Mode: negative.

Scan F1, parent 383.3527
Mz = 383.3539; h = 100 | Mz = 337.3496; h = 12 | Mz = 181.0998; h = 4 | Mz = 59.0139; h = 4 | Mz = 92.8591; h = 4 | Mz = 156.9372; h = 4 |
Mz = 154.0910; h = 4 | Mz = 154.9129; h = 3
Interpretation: Ion formula C24H47O3-; adduct and structure open. A better scan would help confirm this. Retention 7.4 min. CE 30.

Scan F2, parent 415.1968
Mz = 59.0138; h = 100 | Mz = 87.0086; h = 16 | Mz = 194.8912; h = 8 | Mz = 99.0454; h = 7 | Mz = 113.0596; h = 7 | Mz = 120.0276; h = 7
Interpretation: Ion formula probably C20H31O9-. The spectrum may be mixed. Retention 7.3 min. CE 30.

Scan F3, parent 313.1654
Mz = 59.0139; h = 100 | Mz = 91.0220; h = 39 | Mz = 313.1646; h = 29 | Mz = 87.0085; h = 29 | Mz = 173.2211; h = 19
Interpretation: Ion formula probably C16H25O6-. The spectrum may be mixed. Retention 7.3 min. CE 30.

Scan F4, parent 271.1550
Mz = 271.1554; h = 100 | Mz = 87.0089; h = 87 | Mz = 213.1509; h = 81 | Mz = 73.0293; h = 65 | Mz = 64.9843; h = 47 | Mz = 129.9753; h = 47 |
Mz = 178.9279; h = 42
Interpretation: Ion formula probably C14H23O5-. The spectrum may be mixed. Retention 7.3 min. CE 30.

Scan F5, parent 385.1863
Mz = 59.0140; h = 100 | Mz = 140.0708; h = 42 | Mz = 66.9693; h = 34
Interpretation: Ion formula probably C19H29O8-. The spectrum may be mixed. Retention 7.4 min. CE 30.

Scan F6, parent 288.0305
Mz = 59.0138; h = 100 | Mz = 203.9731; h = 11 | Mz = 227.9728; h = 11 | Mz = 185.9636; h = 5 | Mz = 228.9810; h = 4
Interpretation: Formula candidates: C11H12Cl2N3O2- 0.34. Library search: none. The spectrum may be mixed. Retention 7.4 min. CE 30.

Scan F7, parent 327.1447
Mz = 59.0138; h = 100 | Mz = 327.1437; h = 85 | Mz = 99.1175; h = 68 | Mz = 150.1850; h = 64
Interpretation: Ion formula C16H23O7-; adduct and structure open. A better scan would help confirm this. The spectrum may be mixed. Retention 7.4 min. CE 30.

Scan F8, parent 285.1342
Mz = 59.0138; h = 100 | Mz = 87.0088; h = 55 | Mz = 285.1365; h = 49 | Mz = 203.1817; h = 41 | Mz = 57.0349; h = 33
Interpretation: Ion formula probably C14H21O6-. The spectrum may be mixed. Retention 7.4 min. CE 30.

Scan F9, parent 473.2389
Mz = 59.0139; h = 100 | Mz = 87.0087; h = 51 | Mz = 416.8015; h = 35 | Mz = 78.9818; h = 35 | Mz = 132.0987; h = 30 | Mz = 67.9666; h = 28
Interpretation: Ion formula probably C23H37O10-. This ion alone may not settle the call. The spectrum may be mixed. Retention 7.3 min. CE 30.

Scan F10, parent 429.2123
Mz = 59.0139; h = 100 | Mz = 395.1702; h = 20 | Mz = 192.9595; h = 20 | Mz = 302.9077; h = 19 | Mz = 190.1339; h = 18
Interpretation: Ion formula probably C21H33O9-. A better scan would help confirm this. The spectrum may be mixed. Retention 7.3 min. CE 30.

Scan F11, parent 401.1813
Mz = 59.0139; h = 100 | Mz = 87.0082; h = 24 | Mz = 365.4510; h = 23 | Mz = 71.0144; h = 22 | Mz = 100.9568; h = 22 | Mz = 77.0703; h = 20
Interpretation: Ion formula probably C19H29O9-. The spectrum may be mixed. Retention 7.3 min. CE 30.

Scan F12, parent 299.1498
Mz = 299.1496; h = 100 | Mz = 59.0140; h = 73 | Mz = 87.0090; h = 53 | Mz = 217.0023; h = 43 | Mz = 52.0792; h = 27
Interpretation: Ion formula probably C15H23O6-. The spectrum may be mixed. Retention 7.4 min. CE 30.

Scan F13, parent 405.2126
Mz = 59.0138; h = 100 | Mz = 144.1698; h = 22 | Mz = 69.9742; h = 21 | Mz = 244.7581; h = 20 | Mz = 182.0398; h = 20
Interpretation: Ion formula probably C19H33O9-. The spectrum may be mixed. Retention 7.3 min. CE 30.

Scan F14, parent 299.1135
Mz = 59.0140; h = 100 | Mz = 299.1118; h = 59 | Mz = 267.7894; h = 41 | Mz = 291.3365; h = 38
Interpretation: Ion formula C14H19O7-; adduct and structure open. A better scan would help confirm this. The spectrum may be mixed. Retention 7.3 min. CE 30.

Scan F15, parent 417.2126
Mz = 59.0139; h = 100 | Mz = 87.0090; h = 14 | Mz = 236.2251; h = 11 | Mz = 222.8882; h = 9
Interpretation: Ion formula probably C20H33O9-. Retention 7.4 min. CE 30.

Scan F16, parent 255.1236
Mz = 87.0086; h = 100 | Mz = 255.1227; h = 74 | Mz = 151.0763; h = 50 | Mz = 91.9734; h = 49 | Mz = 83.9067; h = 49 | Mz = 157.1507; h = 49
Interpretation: Ion formula probably C13H19O5-. The spectrum may be mixed. Retention 7.3 min. CE 30.

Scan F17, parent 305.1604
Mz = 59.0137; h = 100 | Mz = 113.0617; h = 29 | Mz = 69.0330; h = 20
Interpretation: Ion formula probably C14H25O7-. A better scan would help confirm this. Retention 7.3 min. CE 30.

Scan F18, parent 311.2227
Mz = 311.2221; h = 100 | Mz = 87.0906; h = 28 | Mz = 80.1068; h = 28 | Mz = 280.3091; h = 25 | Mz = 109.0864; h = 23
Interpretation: Ion formula probably C18H31O4-. A better scan would help confirm this. The spectrum may be mixed. Retention 7.3 min. CE 30.

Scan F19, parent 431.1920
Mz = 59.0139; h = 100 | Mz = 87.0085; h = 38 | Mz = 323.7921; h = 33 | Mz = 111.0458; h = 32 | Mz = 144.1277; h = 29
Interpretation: Ion formula probably C20H31O10-. The spectrum may be mixed. Retention 7.4 min. CE 30.

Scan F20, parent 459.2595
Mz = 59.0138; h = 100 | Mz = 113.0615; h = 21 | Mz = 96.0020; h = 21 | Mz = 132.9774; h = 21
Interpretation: Ion formula probably C23H39O9-. The spectrum may be mixed. Retention 7.3 min. CE 30.

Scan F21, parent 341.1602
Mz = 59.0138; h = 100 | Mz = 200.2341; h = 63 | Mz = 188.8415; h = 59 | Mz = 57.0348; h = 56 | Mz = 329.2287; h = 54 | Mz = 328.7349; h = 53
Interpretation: Ion formula probably C17H25O7-. The spectrum may be mixed. Retention 7.4 min. CE 30.

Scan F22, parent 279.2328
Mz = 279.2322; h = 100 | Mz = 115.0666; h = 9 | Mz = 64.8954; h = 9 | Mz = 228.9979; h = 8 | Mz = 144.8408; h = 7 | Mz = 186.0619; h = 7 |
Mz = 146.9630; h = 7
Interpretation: Ion formula probably C18H31O2-. May be an in-source fragment. Retention 7.4 min. CE 30.

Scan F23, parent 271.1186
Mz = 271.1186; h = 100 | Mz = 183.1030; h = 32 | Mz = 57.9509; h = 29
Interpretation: Ion formula C13H19O6-; adduct and structure open. A better scan would help confirm this. Retention 7.4 min. CE 30.
Structure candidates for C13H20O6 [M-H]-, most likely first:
- 0.15 Asperitaconic acid B, C=C(C(=O)O)C(CCCCCCOC(C)=O)C(=O)O
- 0.04 CC(=O)OC1OC2C(C)CCCC2(O)C1OC(C)=O
- 0.81 none of these

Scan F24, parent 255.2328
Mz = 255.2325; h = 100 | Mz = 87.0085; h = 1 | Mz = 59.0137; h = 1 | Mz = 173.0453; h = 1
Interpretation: Ion formula probably C16H31O2-. May be an in-source fragment. Retention 7.4 min. CE 30.

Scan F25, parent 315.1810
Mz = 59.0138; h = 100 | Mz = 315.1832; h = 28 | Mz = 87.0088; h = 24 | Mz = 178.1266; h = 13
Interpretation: Ion formula probably C16H27O6-. The spectrum may be mixed. Retention 7.4 min. CE 30.

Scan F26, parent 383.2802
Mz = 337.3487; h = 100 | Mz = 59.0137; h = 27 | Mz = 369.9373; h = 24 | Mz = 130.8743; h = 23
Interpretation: Ion formula probably C22H39O5-. A better scan would help confirm this. The spectrum may be mixed. Retention 7.4 min. CE 30.

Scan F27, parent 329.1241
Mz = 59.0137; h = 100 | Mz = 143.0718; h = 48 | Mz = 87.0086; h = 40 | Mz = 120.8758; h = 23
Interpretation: Ion formula probably C15H21O8-. A better scan would help confirm this. The spectrum may be mixed. Retention 7.4 min. CE 30.

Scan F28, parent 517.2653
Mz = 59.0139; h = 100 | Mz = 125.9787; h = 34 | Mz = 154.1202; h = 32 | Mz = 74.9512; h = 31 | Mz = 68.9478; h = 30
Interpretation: Ion formula probably C25H41O11-. This ion alone may not settle the call. Some main peaks are unassigned, so the spectrum may be mixed. The spectrum may be mixed. Retention 7.4 min. CE 30.

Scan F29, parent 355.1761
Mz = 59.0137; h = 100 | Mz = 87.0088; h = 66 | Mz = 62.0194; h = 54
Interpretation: Ion formula probably C18H27O7-. A better scan would help confirm this. The spectrum may be mixed. Retention 7.4 min. CE 30.

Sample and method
Sample origin: Caenorhabditis elegans
Acquired on: Thermo Orbitrap ID-X Tribrid
Study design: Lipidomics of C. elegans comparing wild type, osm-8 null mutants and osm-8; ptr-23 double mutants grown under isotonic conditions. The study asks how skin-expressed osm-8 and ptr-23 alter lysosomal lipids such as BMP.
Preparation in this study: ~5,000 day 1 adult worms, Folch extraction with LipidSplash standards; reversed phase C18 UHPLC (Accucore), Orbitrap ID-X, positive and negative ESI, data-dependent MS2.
Medium: NGM plates with OP50, 51 mM NaCl
Genotype: wild type
Method: negative mode lipidomics, C18
Time: day 1 adult
Material: whole worms (day 1 adults)
Title: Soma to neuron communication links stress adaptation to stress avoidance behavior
